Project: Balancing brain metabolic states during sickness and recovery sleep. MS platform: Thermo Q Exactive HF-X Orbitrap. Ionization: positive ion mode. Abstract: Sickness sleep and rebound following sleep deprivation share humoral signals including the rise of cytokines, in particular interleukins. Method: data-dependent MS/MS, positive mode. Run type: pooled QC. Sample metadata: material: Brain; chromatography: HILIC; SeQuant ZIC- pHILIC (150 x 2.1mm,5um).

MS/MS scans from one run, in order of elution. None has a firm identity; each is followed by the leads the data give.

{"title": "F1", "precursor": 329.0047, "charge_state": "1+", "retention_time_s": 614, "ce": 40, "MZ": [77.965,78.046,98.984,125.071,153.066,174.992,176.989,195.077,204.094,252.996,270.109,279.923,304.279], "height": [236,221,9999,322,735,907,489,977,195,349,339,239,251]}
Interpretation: Tentative composition C9H19Cl3O4P+. Class: Organic phosphoric acids and derivatives. What was isolated is the M+2 isotope of that ion. (p = 0.89)

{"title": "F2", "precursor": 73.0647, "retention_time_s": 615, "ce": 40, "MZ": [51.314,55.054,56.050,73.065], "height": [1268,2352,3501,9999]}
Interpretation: C4H9O+; most likely C4H8O as [M+H]+. No structure assigned.

{"title": "F3", "precursor": 166.0974, "retention_time_s": 616, "ce": 40, "MZ": [59.049,73.065,74.060,75.068,84.044,108.869,115.964,118.079,120.081,123.079,124.087,124.111,125.000,125.036,125.071,149.071,166.097], "height": [486,1300,579,206,334,212,289,283,865,400,9999,257,454,251,541,529,3693], "ion": ["C3H7O+","C4H9O+ (C4H3N3 lost)","C3H8NO+ (C5H4N2 lost)","","","","","","","","C6H10N3+ (C2H2O lost)","","","","C6H9N2O+ (C2H3N lost)","C8H9N2O+ (NH3 lost)","C8H12N3O+ (precursor)"]}
Interpretation: C8H12N3O+; most likely C8H11N3O as [M+H]+. No structure assigned. (p = 0.82) The spectrum may be mixed.

{"title": "F4", "precursor": 191.0661, "retention_time_s": 616, "ce": 40, "MZ": [59.049,73.065,74.023,84.044,88.039,93.034,98.059,99.063,101.060,102.055,116.034,116.070,117.074,121.101,127.050,130.050,134.045,135.117,149.023,150.027,173.056,191.067], "height": [1006,559,1782,1771,3466,546,301,842,536,352,2003,944,1063,357,440,1013,9999,364,1445,5966,534,921], "ion": ["C3H7O+","C4H9O+","C2H4NO2+","C4H6NO+","C3H6NO2+","","","","C5H9O2+ (CH2N2O3 lost)","","C4H6NO3+ (C2H5NO2 lost)","C5H10NO2+ (CHNO3 lost)","","","C5H7N2O2+ (CH2O2 + H2O lost)","C5H8NO3+ (CH3NO2 lost)","C4H8NO4+ (C2H3NO lost)","","","","C6H9N2O4+ (H2O lost)","C6H11N2O5+ (precursor)"]}
Interpretation: [M+H]+ of C6H10N2O5; a weak lead is Glycyl-dl-aspartic acid, NCC(=O)NC(CC(=O)O)C(=O)O or something close to it. Class: Carboxylic acids and derivatives. (p = 0.69).
Possible structures for C6H10N2O5 [M+H]+ (probability): Glycyl-dl-aspartic acid, NCC(=O)NC(CC(=O)O)C(=O)O, p=69%; something else, p=31%

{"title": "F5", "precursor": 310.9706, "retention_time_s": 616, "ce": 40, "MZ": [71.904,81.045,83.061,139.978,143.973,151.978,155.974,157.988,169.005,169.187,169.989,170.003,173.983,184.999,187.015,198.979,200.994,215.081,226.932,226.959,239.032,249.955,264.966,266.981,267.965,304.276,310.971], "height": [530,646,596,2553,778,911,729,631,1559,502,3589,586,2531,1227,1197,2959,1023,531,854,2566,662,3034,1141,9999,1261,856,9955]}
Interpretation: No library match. No formula scored well. Losses from the precursor: HNCO to 267.965, CO2 to 266.981, CH2O2 to 264.966. By mass alone: 83.061 C4H7N2+, 81.045 C4H5N2+.

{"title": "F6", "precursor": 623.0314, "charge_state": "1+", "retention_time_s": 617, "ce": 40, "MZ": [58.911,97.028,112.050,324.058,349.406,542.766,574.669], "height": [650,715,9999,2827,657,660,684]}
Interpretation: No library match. No formula scored well. By mass alone: 112.050 C4H6N3O+, 97.028 C5H5O2+.

{"title": "F7", "precursor": 109.1011, "retention_time_s": 617, "ce": 40, "MZ": [53.039,55.054,67.054,69.070,79.054,81.033,81.070,91.054,109.101], "height": [4106,439,5151,381,560,9999,2468,287,5893], "ion": ["C4H5+ (C4H8 lost)","C4H7+ (C4H6 lost)","C5H7+ (C3H6 lost)","","C6H7+ (C2H6 lost)","","C6H9+ (C2H4 lost)","","C8H13+ (precursor)"]}
Interpretation: Composition C8H13+; not identified further. (p = 1.00) The spectrum may be mixed.

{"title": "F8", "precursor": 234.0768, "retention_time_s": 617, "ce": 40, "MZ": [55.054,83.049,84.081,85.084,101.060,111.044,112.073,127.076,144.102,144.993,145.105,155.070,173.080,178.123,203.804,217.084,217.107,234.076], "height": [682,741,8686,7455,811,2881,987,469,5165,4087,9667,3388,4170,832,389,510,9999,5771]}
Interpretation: Composition C7H17NNaO4S+; not identified further. This ion alone may not settle the call. The spectrum may be mixed.

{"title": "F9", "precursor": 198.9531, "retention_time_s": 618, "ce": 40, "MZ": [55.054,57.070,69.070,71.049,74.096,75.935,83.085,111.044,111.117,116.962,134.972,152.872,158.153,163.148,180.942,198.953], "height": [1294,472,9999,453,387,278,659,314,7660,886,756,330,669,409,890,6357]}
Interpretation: Composition CH6NaO6P2+; not identified further. Much of the strong signal is not assigned to this ion. The spectrum may be mixed.

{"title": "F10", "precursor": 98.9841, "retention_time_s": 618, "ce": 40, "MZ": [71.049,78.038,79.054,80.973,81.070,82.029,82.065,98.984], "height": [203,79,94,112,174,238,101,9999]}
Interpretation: Composition H4O4P+; not identified further. May be an in-source fragment.

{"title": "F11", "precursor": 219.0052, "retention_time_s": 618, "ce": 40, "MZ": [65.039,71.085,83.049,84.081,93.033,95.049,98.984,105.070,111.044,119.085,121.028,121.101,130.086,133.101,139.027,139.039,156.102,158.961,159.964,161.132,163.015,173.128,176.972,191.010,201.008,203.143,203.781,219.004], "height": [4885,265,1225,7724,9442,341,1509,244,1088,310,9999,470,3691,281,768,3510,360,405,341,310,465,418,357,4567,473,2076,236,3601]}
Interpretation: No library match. No formula scored well. Losses from the precursor: CO to 191.010, HPO3 to 139.039, H3PO4 to 121.028. By mass alone: 139.039 C7H7O3+, 111.044 C6H7O2+, 93.033 C6H5O+, 83.049 C5H7O+, 65.039 C5H5+. The spectrum may be mixed.

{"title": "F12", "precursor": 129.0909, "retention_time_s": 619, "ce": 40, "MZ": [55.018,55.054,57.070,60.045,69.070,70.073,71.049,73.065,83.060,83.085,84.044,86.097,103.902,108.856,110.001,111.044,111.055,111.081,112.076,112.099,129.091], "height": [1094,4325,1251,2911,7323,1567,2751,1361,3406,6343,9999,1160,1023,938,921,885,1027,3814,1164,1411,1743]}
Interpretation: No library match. No formula scored well. Losses from the precursor: H2O to 111.081, CH2O2 to 83.085, C2H4O2 to 69.070. By mass alone: 111.081 C7H11O+, 84.044 C4H6NO+, 83.085 C6H11+, 83.060 C4H7N2+, 73.065 C4H9O+, 71.049 C4H7O+, 69.070 C5H9+, 60.045 C2H6NO+, 57.070 C4H9+, 55.054 C4H7+, 55.018 C3H3O+. The spectrum may be mixed.

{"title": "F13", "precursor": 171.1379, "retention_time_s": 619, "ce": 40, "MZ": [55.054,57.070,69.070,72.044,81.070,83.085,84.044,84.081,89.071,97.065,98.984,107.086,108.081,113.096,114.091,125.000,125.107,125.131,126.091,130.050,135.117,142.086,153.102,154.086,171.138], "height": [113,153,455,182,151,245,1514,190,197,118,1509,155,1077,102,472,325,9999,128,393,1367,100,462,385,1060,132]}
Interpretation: Tentative composition C10H19O2+. The spectrum may be mixed.

{"title": "F14", "precursor": 237.0155, "charge_state": "1+", "retention_time_s": 619, "ce": 40, "MZ": [55.055,65.039,83.049,93.033,98.984,111.044,121.028,123.946,125.071,139.039,139.123,172.915,176.961,190.924,191.011,195.931,213.941,218.928,219.005], "height": [1281,1987,2972,3609,1162,4676,4956,596,759,9999,715,1863,2246,2515,2168,1251,7278,3245,5242], "ion": ["C4H7+","C5H5+","C5H7O+","C6H5O+","H4O4P+","C6H7O2+","C7H5O2+","","","C7H7O3+ (H3PO4 lost)","","","","","C6H8O5P+ (CH2O2 lost)","","","","C7H8O6P+ (H2O lost)"]}
Interpretation: Tentative composition C7H10O7P+. This ion alone may not settle the call. (p = 0.82)

{"title": "F15", "precursor": 447.0672, "charge_state": "1+", "retention_time_s": 620, "ce": 40, "MZ": [73.047,75.044,91.057,93.054,95.024,97.028,108.109,112.050,149.045,167.055,225.043,227.042,233.063,278.196,324.058,326.983,359.028,360.028,361.025,431.087], "height": [964,142,837,190,156,680,104,9999,218,497,186,167,172,111,1717,114,222,174,1059,347], "ion": ["","","","","","C5H5O2+","","C4H6N3O+","","","","","","","C9H15N3O8P+","","","","",""]}
Interpretation: Likely Cdp-ethanolamine, NCCOP(=O)(O)OP(=O)(O)OCC1OC(n2ccc(N)nc2=O)C(O)C1O or a close isomer (C11H20N4O11P2, [M+H]+). (p = 0.78).
Possible structures for C11H20N4O11P2 [M+H]+ (probability): Cdp-ethanolamine, NCCOP(=O)(O)OP(=O)(O)OCC1OC(n2ccc(N)nc2=O)C(O)C1O, p=23%; something else, p=77%

{"title": "F16", "precursor": 79.0212, "retention_time_s": 621, "ce": 40, "MZ": [56.960,61.011,62.019,62.990,63.998,79.021], "height": [132,1396,503,231,5004,9999], "ion": ["","C2H5S+ (H2O lost)","","CH3OS+ (CH4 lost)","","C2H7OS+ (precursor)"]}
Interpretation: Likely Dimethyl sulfoxide, C[S+](C)[O-] or a close isomer (C2H6OS, [M+H]+). (p = 0.87).
Possible structures for C2H6OS [M+H]+ (probability): Dimethyl sulfoxide, C[S+](C)[O-], p=45%; something else, p=55%

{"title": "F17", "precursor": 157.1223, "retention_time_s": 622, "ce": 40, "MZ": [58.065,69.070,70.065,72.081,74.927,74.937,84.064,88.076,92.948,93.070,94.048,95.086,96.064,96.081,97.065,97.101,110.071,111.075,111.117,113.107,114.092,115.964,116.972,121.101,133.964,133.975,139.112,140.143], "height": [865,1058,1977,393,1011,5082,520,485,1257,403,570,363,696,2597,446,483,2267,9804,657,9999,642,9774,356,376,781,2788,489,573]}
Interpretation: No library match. No formula scored well. By mass alone: 114.092 C6H12NO+, 113.107 C6H13N2+, 111.117 C8H15+, 96.081 C6H10N+, 69.070 C5H9+. The spectrum may be mixed.

{"title": "F18", "precursor": 223.0746, "charge_state": "1+", "retention_time_s": 622, "ce": 40, "MZ": [56.050,88.021,98.984,121.028,134.027,149.023,177.054,209.011,223.075], "height": [497,6542,140,278,9999,7533,1913,161,2147], "ion": ["C3H6N+","C3H6NS+","","","C4H8NO2S+ (C3H7NO2 lost)","","","","C7H15N2O4S+ (precursor)"]}
Interpretation: [M+H]+ of C7H14N2O4S, probably Cystathionine, NC(CCSCC(N)C(=O)O)C(=O)O. Class: Carboxylic acids and derivatives. (p = 0.90).
Possible structures for C7H14N2O4S [M+H]+ (probability): Cystathionine, NC(CCSCC(N)C(=O)O)C(=O)O, p=90%; something else, p=10%

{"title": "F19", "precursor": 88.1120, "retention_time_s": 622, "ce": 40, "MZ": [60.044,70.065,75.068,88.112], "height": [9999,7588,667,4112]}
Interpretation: Composition C5H14N+; not identified further. The spectrum may be mixed.
